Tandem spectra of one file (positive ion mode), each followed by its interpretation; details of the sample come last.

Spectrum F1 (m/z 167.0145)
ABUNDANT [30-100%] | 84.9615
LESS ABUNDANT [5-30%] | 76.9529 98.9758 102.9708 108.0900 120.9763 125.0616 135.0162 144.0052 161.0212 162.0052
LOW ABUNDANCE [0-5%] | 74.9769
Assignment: Likely calcium adduct ion: CaC5H7N2O2+. This scan alone may not settle the call. Retention 1.9 min.

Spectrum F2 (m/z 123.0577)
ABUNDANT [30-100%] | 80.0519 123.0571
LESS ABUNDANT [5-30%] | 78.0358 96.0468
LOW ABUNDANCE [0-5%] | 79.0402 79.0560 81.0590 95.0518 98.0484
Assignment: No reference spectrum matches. No confident formula. Mass differences fit HCN to 96.0468, HNCO to 80.0519, CH3NO to 78.0358. Retention 1.0 min.

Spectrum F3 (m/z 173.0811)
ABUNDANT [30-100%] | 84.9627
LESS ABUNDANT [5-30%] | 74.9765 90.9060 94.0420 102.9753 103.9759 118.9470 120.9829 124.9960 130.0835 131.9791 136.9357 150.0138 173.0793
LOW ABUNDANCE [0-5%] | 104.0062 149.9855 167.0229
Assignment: Reads as inorganic or metal-containing ion. Retention 1.4 min.

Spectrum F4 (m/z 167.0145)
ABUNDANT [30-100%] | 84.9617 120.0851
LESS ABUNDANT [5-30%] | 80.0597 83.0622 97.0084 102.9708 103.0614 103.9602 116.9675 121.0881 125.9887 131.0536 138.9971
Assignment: Reads as inorganic or metal-containing ion. Retention 1.2 min.

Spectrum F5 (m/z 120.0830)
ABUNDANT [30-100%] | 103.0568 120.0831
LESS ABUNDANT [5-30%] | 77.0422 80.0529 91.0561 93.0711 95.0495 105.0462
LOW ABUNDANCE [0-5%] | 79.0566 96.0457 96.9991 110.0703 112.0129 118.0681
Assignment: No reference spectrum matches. No confident formula. Mass differences fit NH3 to 103.0568, HCN to 93.0711. By mass alone: 93.0711 C7H9+. Retention 1.1 min.

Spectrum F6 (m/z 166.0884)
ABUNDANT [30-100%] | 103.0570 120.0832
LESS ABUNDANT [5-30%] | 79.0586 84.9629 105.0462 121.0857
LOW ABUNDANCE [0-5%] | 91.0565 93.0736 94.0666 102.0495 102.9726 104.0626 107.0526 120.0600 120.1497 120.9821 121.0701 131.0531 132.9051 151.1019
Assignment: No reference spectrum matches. Ranked ion formulas (unconfirmed): C6H16NO2S+, score 0.41. Mass differences fit CH2O2 to 120.0832. Retention 1.1 min.

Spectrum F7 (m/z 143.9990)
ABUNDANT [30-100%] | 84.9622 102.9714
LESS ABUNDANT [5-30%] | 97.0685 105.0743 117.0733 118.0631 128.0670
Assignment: Reads as inorganic or metal-containing ion. Retention 1.7 min.

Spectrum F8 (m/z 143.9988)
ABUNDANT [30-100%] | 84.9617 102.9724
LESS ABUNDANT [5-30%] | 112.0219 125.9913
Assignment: Reads as inorganic or metal-containing ion. This scan alone may not settle the call. Retention 1.2 min.

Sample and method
Organism or sample type: Mus musculus
Acquired on: maXis
Preparation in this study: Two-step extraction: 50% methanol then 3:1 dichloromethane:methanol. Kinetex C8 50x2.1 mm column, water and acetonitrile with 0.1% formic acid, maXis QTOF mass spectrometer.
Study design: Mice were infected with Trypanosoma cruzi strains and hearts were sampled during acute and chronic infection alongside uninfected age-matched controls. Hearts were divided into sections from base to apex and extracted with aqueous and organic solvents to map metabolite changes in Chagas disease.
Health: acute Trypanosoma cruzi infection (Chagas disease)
Material: heart tissue
Dataset: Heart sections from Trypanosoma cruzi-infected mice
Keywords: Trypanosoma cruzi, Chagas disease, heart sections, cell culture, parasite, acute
